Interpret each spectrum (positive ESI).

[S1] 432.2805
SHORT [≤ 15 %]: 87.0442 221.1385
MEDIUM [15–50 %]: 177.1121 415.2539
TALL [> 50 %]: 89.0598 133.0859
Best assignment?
Likely Nonaethylene glycol, OCCOCCOCCOCCOCCOCCOCCOCCOCCO (C18H38O10, [M+NH4]+). Likely class: Organooxygen compounds. (p = 0.88). Observed at 226 s.
Peak assignments: 415.2539: C18H39O10+ (loss of NH3); 177.1121: C8H17O4+ from *CCOCCOCCOCCO; 133.0859: C6H13O3+ from *CCOCCOCCO; 89.0598: C4H9O2+ from *CCOCCO; 87.0442: C4H7O2+
Possible structures for C18H38O10 [M+NH4]+ (probability): 0.88 Nonaethylene glycol, OCCOCCOCCOCCOCCOCCOCCOCCOCCO; 0.12 something else

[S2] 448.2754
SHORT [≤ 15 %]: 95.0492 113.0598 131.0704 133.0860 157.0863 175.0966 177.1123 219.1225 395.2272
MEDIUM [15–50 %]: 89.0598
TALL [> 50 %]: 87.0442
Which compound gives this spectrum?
Ion formula probably C18H42NO11+. (p = 0.66). Observed at 225 s.
Peak assignments: 395.2272: C18H35O9+ (loss of 2 H2O + NH3); 219.1225: C10H19O5+; 177.1123: C8H17O4+; 175.0966: C8H15O4+; 133.0860: C6H13O3+; 131.0704: C6H11O3+; 113.0598: C6H9O2+; 95.0492: C6H7O+; 89.0598: C4H9O2+; 87.0442: C4H7O2+

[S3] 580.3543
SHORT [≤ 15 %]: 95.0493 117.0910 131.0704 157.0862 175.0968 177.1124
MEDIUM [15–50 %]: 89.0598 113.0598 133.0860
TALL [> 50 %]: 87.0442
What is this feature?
Ion formula probably C24H54NO14+. Likely class: Organooxygen compounds. (p = 0.66). Observed at 258 s.
Peak assignments: 177.1124: C8H17O4+; 175.0968: C8H15O4+; 157.0862: C8H13O3+; 133.0860: C6H13O3+; 131.0704: C6H11O3+; 117.0910: C6H13O2+; 113.0598: C6H9O2+; 95.0493: C6H7O+; 89.0598: C4H9O2+; 87.0442: C4H7O2+
Possible structures for C24H50O14 [M+NH4]+ (probability): 0.20 OCCOCCOCCOCCOCCOCCOCCOCCOCCOCCOCCOCCOO; 0.04 OCCOCCOCCOCCOCCOCCOOCCOCCOCCOCCOCCOCCO; 0.76 something else

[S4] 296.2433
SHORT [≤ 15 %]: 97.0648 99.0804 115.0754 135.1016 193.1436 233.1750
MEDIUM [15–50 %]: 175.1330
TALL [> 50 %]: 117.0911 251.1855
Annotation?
[M+NH4]+ of C14H30O5; best candidate, uncertain: CCOCC(C)OCC(C)OCC(C)OCC(C)O. Likely class: Organooxygen compounds. (p = 0.62). Observed at 285 s.
Peak assignments: 251.1855: C12H27O5+ (loss of C2H7N); 233.1750: C12H25O4+ (loss of C2H9NO); 193.1436: C9H21O4+ (loss of C5H13NO); 135.1016: C6H15O3+ (loss of C8H19NO2); 117.0911: C6H13O2+ (loss of C8H21NO3); 115.0754: C6H11O2+ (loss of C8H23NO3); 99.0804: C6H11O+ (loss of C8H23NO4)
Possible structures for C14H30O5 [M+NH4]+ (probability): 0.62 CCOCC(C)OCC(C)OCC(C)OCC(C)O; 0.06 2-[2-[2-(2-ethoxypropoxy)propoxy]propoxy]propan-1-ol, CCOC(C)COC(C)COC(C)COC(C)CO; 0.32 something else

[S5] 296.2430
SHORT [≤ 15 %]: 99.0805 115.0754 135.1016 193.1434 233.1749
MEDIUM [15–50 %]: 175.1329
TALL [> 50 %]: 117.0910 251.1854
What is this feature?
[M+NH4]+ of C14H30O5; best candidate, uncertain: CCOCC(C)OCC(C)OCC(C)OCC(C)O. Likely class: Organooxygen compounds. (p = 0.62). Observed at 279 s.
Peak assignments: 251.1854: C12H27O5+ (loss of C2H7N); 193.1434: C9H21O4+ (loss of C5H13NO); 135.1016: C6H15O3+ (loss of C8H19NO2); 117.0910: C6H13O2+ (loss of C8H21NO3)
Possible structures for C14H30O5 [M+NH4]+ (probability): 0.62 CCOCC(C)OCC(C)OCC(C)OCC(C)O; 0.06 2-[2-[2-(2-ethoxypropoxy)propoxy]propoxy]propan-1-ol, CCOC(C)COC(C)COC(C)COC(C)CO; 0.32 something else

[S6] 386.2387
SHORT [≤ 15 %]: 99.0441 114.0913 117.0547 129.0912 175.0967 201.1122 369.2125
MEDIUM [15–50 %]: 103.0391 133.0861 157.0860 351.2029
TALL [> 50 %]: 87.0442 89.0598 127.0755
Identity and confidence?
C16H36NO9+; most likely C16H32O9 as [M+NH4]+. No structure assigned. This scan alone may not settle the call. (p = 0.92). Observed at 262 s.
Peak assignments: 369.2125: C16H33O9+ (loss of NH3); 201.1122: C10H17O4+ (loss of C6H19NO5); 175.0967: C8H15O4+; 157.0860: C8H13O3+; 133.0861: C6H13O3+; 129.0912: C7H13O2+; 127.0755: C7H11O2+; 117.0547: C5H9O3+; 103.0391: C4H7O3+; 99.0441: C5H7O2+; 89.0598: C4H9O2+; 87.0442: C4H7O2+

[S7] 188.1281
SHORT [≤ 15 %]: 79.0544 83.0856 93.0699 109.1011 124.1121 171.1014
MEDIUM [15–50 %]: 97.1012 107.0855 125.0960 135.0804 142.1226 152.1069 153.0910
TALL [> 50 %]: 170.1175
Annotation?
[M+H]+ of C9H17NO3; best candidate, uncertain: 9-amino-9-oxononanoic acid, NC(=O)CCCCCCCC(=O)O. Likely class: Fatty Acyls. (p = 0.53). Observed at 248 s.
Peak assignments: 171.1014: C9H15O3+ (loss of NH3); 170.1175: C9H16NO2+ (loss of H2O); 153.0910: C9H13O2+ (loss of H2O + NH3); 152.1069: C9H14NO+ (loss of 2 H2O); 142.1226: C8H16NO+ (loss of CH2O2); 135.0804: C9H11O+ (loss of 2 H2O + NH3); 125.0960: C8H13O+ (loss of CH5NO2); 124.1121: C8H14N+ (loss of CH2O2 + H2O); 107.0855: C8H11+ (loss of CH7NO3); 97.1012: C7H13+ (loss of C2H5NO3); 93.0699: C7H9+ (loss of C2H9NO3); 83.0856: C6H11+ (loss of C3H7NO3); 79.0544: C6H7+ (loss of C3H11NO3)
Possible structures for C9H17NO3 [M+H]+ (probability): 0.53 9-amino-9-oxononanoic acid, NC(=O)CCCCCCCC(=O)O; 0.07 8-amino-7-oxononanoic acid, CC(N)C(=O)CCCCCC(=O)O; 0.05 8-amino-2-methyl-8-oxooctanoic acid, CC(CCCCCC(N)=O)C(=O)O; 0.35 something else

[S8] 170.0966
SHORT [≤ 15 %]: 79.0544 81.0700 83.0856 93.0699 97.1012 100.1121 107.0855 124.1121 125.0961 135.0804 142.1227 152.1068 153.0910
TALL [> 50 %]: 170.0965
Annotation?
No formula scored well. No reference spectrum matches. Observed at 251 s.

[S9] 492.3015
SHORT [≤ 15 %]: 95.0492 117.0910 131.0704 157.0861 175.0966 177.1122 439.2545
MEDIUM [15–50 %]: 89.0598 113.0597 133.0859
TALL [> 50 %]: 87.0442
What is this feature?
Tentatively OCCOCCOCCOCCOCCOOCCOCCOCCOCCOCCO or a related isomer (C20H42O12, [M+NH4]+). Likely class: Organooxygen compounds. (p = 0.52). Observed at 228 s.
Peak assignments: 175.0966: C8H15O4+; 157.0861: C8H13O3+; 133.0859: C6H13O3+; 131.0704: C6H11O3+; 113.0597: C6H9O2+; 95.0492: C6H7O+; 89.0598: C4H9O2+; 87.0442: C4H7O2+
Possible structures for C20H42O12 [M+NH4]+ (probability): 0.20 OCCOCCOCCOCCOCCOOCCOCCOCCOCCOCCO; 0.80 something else

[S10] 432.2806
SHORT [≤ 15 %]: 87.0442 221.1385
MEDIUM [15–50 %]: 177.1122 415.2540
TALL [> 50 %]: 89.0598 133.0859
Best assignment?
Likely Nonaethylene glycol, OCCOCCOCCOCCOCCOCCOCCOCCOCCO (C18H38O10, [M+NH4]+). Likely class: Organooxygen compounds. (p = 0.88). Observed at 232 s.
Peak assignments: 415.2540: C18H39O10+ (loss of NH3); 177.1122: C8H17O4+ from *CCOCCOCCOCCO; 133.0859: C6H13O3+ from *CCOCCOCCO; 89.0598: C4H9O2+ from *CCOCCO; 87.0442: C4H7O2+
Possible structures for C18H38O10 [M+NH4]+ (probability): 0.88 Nonaethylene glycol, OCCOCCOCCOCCOCCOCCOCCOCCOCCO; 0.12 something else

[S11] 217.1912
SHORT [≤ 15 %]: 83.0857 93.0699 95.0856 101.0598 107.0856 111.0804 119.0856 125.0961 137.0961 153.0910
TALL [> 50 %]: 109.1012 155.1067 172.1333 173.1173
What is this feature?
Ion formula probably C11H25N2O2+. The call may need more than this one scan. (p = 0.67). Observed at 256 s.
Peak assignments: 172.1333: C9H18NO2+ (loss of C2H7N); 125.0961: C8H13O+ (loss of C3H12N2O); 119.0856: C9H11+ (loss of C2H14N2O2); 111.0804: C7H11O+ (loss of C4H14N2O); 109.1012: C8H13+ (loss of C3H12N2O2); 101.0598: C5H9O2+ (loss of C6H16N2); 95.0856: C7H11+ (loss of C4H14N2O2); 93.0699: C7H9+ (loss of C4H16N2O2)

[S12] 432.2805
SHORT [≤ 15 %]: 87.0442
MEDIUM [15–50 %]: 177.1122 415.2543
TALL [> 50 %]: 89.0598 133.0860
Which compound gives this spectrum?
Likely Nonaethylene glycol, OCCOCCOCCOCCOCCOCCOCCOCCOCCO (C18H38O10, [M+NH4]+). Likely class: Organooxygen compounds. (p = 0.88). Observed at 239 s.
Peak assignments: 415.2543: C18H39O10+ (loss of NH3); 177.1122: C8H17O4+ from *CCOCCOCCOCCO; 133.0860: C6H13O3+ from *CCOCCOCCO; 89.0598: C4H9O2+ from *CCOCCO; 87.0442: C4H7O2+
Possible structures for C18H38O10 [M+NH4]+ (probability): 0.88 Nonaethylene glycol, OCCOCCOCCOCCOCCOCCOCCOCCOCCO; 0.12 something else

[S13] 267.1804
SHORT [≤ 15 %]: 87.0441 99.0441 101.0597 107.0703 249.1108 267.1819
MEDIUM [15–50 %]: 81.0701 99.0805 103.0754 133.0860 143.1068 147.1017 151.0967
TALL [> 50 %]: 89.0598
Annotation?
C12H27O6+; most likely C12H26O6 as [M+H]+. No structure assigned. (p = 0.88). Observed at 224 s.
Peak assignments: 267.1819: C12H27O6+ (precursor); 151.0967: C6H15O4+ (loss of C6H12O2); 147.1017: C7H15O3+ (loss of C5H12O3); 143.1068: C8H15O2+ (loss of C4H12O4); 133.0860: C6H13O3+ (loss of C6H14O3); 107.0703: C4H11O3+ (loss of C8H16O3); 103.0754: C5H11O2+ (loss of C7H16O4); 101.0597: C5H9O2+ (loss of C7H18O4); 99.0805: C6H11O+ (loss of C6H16O5); 99.0441: C5H7O2+ (loss of C7H20O4); 89.0598: C4H9O2+ (loss of C8H18O4); 87.0441: C4H7O2+ (loss of C8H20O4); 81.0701: C6H9+ (loss of C6H18O6)

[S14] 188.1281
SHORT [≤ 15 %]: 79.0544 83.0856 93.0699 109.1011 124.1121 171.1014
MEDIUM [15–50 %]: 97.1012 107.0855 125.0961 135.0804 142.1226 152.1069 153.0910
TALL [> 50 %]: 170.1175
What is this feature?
[M+H]+ of C9H17NO3; best candidate, uncertain: 9-amino-9-oxononanoic acid, NC(=O)CCCCCCCC(=O)O. Likely class: Fatty Acyls. (p = 0.53). Observed at 242 s.
Peak assignments: 171.1014: C9H15O3+ (loss of NH3); 170.1175: C9H16NO2+ (loss of H2O); 153.0910: C9H13O2+ (loss of H2O + NH3); 152.1069: C9H14NO+ (loss of 2 H2O); 142.1226: C8H16NO+ (loss of CH2O2); 135.0804: C9H11O+ (loss of 2 H2O + NH3); 125.0961: C8H13O+ (loss of CH5NO2); 124.1121: C8H14N+ (loss of CH2O2 + H2O); 107.0855: C8H11+ (loss of CH7NO3); 97.1012: C7H13+ (loss of C2H5NO3); 93.0699: C7H9+ (loss of C2H9NO3); 83.0856: C6H11+ (loss of C3H7NO3); 79.0544: C6H7+ (loss of C3H11NO3)
Possible structures for C9H17NO3 [M+H]+ (probability): 0.53 9-amino-9-oxononanoic acid, NC(=O)CCCCCCCC(=O)O; 0.07 8-amino-7-oxononanoic acid, CC(N)C(=O)CCCCCC(=O)O; 0.05 8-amino-2-methyl-8-oxooctanoic acid, CC(CCCCCC(N)=O)C(=O)O; 0.35 something else

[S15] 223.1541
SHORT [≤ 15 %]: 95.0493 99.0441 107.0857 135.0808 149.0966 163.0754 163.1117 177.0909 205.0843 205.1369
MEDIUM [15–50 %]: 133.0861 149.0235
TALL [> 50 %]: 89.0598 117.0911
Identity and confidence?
[M+H]+ of C10H22O5; best candidate, uncertain: 3,6,9,12-Tetraoxatetradecan-1-ol, CCOCCOCCOCCOCCO. Likely class: Organooxygen compounds. (p = 0.55). Observed at 217 s.
Peak assignments: 135.0808: C9H11O+ (loss of CH12O4); 133.0861: C6H13O3+ (loss of C4H10O2); 117.0911: C6H13O2+ (loss of C4H10O3); 107.0857: C8H11+ (loss of C2H12O5); 99.0441: C5H7O2+ (loss of C5H16O3); 95.0493: C6H7O+ (loss of C4H16O4); 89.0598: C4H9O2+ (loss of C6H14O3)
Possible structures for C10H22O5 [M+H]+ (probability): 0.55 3,6,9,12-Tetraoxatetradecan-1-ol, CCOCCOCCOCCOCCO; 0.45 something else

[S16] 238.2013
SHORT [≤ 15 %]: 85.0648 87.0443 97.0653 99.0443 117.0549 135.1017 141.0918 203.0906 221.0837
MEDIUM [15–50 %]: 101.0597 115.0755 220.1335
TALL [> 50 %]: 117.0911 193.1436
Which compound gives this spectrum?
C11H28NO4+; most likely C11H24O4 as [M+NH4]+. No structure assigned. (p = 0.78). Observed at 220 s.
Peak assignments: 193.1436: C9H21O4+ (loss of C2H7N); 135.1017: C6H15O3+ (loss of C5H13NO); 117.0911: C6H13O2+ (loss of C5H15NO2); 117.0549: C5H9O3+ (loss of C6H19NO); 115.0755: C6H11O2+ (loss of C5H17NO2); 101.0597: C5H9O2+ (loss of C6H19NO2); 99.0443: C5H7O2+ (loss of C6H21NO2); 97.0653: C6H9O+ (loss of C5H19NO3); 87.0443: C4H7O2+ (loss of C7H21NO2); 85.0648: C5H9O+ (loss of C6H19NO3)

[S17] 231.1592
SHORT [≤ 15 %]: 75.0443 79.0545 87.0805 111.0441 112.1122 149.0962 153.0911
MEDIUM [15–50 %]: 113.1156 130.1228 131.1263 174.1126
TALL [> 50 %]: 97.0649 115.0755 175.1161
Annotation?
Composition C12H23O4+; not identified further. This scan alone may not settle the call. Observed at 275 s.

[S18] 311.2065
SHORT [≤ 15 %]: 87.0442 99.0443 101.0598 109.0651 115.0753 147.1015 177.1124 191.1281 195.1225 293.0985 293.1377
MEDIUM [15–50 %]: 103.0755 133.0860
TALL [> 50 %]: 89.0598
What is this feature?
C14H31O7+; most likely C14H30O7 as [M+H]+. No structure assigned. Likely class: Organooxygen compounds. (p = 0.80). Observed at 239 s.
Peak assignments: 195.1225: C8H19O5+ (loss of C6H12O2); 147.1015: C7H15O3+ (loss of C7H16O4); 133.0860: C6H13O3+ (loss of C8H18O4); 115.0753: C6H11O2+ (loss of C8H20O5); 109.0651: C7H9O+; 103.0755: C5H11O2+; 99.0443: C5H7O2+; 89.0598: C4H9O2+; 87.0442: C4H7O2+

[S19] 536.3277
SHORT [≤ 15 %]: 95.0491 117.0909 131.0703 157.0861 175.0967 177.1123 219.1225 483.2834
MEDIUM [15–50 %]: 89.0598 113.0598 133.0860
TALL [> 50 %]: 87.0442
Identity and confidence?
C22H50NO13+; most likely C22H46O13 as [M+NH4]+. No structure assigned. Likely class: Organooxygen compounds. (p = 0.84). Observed at 239 s.
Peak assignments: 219.1225: C10H19O5+; 177.1123: C8H17O4+; 175.0967: C8H15O4+; 157.0861: C8H13O3+; 133.0860: C6H13O3+; 131.0703: C6H11O3+; 113.0598: C6H9O2+; 95.0491: C6H7O+; 89.0598: C4H9O2+; 87.0442: C4H7O2+

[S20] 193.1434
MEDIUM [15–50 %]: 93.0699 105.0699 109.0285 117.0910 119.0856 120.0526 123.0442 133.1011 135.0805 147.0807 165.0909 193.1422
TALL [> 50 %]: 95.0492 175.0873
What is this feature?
Composition C9H21O4+; not identified further. This scan alone may not settle the call. Observed at 227 s.

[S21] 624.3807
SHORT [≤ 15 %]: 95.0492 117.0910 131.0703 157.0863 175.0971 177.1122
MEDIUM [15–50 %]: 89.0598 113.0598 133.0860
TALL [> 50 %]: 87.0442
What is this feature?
Ion formula probably C26H58NO15+. This ion alone may not settle the call. (p = 0.78). Observed at 262 s.
Peak assignments: 177.1122: C8H17O4+; 157.0863: C8H13O3+; 133.0860: C6H13O3+; 131.0703: C6H11O3+; 113.0598: C6H9O2+; 95.0492: C6H7O+; 89.0598: C4H9O2+; 87.0442: C4H7O2+

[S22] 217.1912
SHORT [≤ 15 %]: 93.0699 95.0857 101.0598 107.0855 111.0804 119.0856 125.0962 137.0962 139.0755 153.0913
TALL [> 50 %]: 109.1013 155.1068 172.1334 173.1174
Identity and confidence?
The ion at 109.1013 would be the monomer if this is a proton-bound dimer. Losses from the precursor: C2H7N to 172.1334. Fragments with one fitting formula: 172.1334 C9H18NO2+, 109.1013 C8H13+, 101.0598 C5H9O2+, 95.0857 C7H11+. No formula scored well. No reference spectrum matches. Observed at 262 s.

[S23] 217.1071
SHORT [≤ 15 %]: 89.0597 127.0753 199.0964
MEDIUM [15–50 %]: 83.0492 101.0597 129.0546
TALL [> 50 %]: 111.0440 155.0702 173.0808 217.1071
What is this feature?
Tentatively Lactone G (AA-DEG), O=C1CCCCC(=O)OCCOCCO1 or a related isomer (C10H16O5, [M+H]+). (p = 0.63). Observed at 282 s.
Peak assignments: 217.1071: C10H17O5+ (precursor); 199.0964: C10H15O4+ (loss of H2O); 173.0808: C8H13O4+ (loss of C2H4O); 155.0702: C8H11O3+ (loss of C2H6O2); 129.0546: C6H9O3+ (loss of C4H8O2); 127.0753: C7H11O2+ (loss of C3H6O3); 111.0440: C6H7O2+ (loss of C4H10O3); 101.0597: C5H9O2+ (loss of C5H8O3); 89.0597: C4H9O2+ (loss of C6H8O3); 83.0492: C5H7O+ (loss of C5H10O4)
Possible structures for C10H16O5 [M+H]+ (probability): 0.45 Lactone G (AA-DEG), O=C1CCCCC(=O)OCCOCCO1; 0.55 something else

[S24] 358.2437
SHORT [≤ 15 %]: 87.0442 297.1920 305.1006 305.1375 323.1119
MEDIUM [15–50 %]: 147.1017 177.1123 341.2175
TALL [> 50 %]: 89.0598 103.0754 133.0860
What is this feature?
Likely COCCOCCOCCOCCOCCOCCOCCO (C15H32O8, [M+NH4]+). Likely class: Organooxygen compounds. (p = 0.75). Observed at 236 s.
Peak assignments: 341.2175: C15H33O8+ (loss of NH3); 177.1123: C8H17O4+ (loss of C7H19NO4); 147.1017: C7H15O3+ from *CCOCCOCCOC; 133.0860: C6H13O3+; 103.0754: C5H11O2+ from *CCOCCOC; 89.0598: C4H9O2+; 87.0442: C4H7O2+
Possible structures for C15H32O8 [M+NH4]+ (probability): 0.75 COCCOCCOCCOCCOCCOCCOCCO; 0.25 something else

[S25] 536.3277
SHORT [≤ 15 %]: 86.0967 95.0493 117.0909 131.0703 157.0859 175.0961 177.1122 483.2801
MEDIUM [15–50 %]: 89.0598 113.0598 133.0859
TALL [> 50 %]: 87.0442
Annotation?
C22H50NO13+; most likely C22H46O13 as [M+NH4]+. No structure assigned. Likely class: Organooxygen compounds. (p = 0.84). Observed at 251 s.
Peak assignments: 175.0961: C8H15O4+; 157.0859: C8H13O3+; 133.0859: C6H13O3+; 131.0703: C6H11O3+; 113.0598: C6H9O2+; 95.0493: C6H7O+; 89.0598: C4H9O2+; 87.0442: C4H7O2+

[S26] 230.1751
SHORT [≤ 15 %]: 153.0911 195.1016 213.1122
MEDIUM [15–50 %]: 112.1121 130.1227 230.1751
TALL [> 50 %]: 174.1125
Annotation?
Likely Icaridin, CCC(C)OC(=O)N1CCCCC1CCO (C12H23NO3, [M+H]+). Likely class: Piperidines. (p = 0.81). Observed at 269 s.
Peak assignments: 230.1751: C12H24NO3+ (precursor); 174.1125: C8H16NO3+ from *OC(=O)N1CCCCC1CCO; 153.0911: C9H13O2+ (loss of C3H11NO); 130.1227: C7H16NO+ from *N1CCCCC1CCO; 112.1121: C7H14N+ (loss of C5H10O3)
Possible structures for C12H23NO3 [M+H]+ (probability): 0.81 Icaridin, CCC(C)OC(=O)N1CCCCC1CCO; 0.19 something else

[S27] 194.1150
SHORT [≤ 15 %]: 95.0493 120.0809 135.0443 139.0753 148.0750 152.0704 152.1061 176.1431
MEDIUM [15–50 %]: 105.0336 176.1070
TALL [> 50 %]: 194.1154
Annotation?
Composition C9H17NNaO2+; not identified further. This ion alone may not settle the call. Observed at 257 s.

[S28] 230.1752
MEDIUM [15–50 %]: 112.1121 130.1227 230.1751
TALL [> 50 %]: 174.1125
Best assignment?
Likely Icaridin, CCC(C)OC(=O)N1CCCCC1CCO (C12H23NO3, [M+H]+). Likely class: Piperidines. (p = 0.81). Observed at 275 s.
Peak assignments: 230.1751: C12H24NO3+ (precursor); 174.1125: C8H16NO3+ from *OC(=O)N1CCCCC1CCO; 130.1227: C7H16NO+ from *N1CCCCC1CCO; 112.1121: C7H14N+ (loss of C5H10O3)
Possible structures for C12H23NO3 [M+H]+ (probability): 0.81 Icaridin, CCC(C)OC(=O)N1CCCCC1CCO; 0.19 something else

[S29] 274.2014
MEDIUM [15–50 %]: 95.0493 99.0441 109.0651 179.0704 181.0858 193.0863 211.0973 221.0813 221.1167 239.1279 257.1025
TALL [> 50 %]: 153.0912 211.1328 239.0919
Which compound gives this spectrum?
Composition C14H28NO4+; not identified further. Some main peaks are unassigned, so the spectrum may be mixed. Observed at 214 s.

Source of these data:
Source given for the study: environmental samples
Mass spectrometer: Q Exactive
Study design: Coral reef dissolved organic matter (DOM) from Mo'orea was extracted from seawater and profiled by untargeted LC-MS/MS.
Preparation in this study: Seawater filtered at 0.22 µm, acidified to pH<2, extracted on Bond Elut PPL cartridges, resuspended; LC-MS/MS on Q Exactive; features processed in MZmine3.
Setting: coral reef, Mo'orea
Material: seawater DOM (PPL extract)
Method: Q Exactive LC-MS/MS, PPL extract
Project: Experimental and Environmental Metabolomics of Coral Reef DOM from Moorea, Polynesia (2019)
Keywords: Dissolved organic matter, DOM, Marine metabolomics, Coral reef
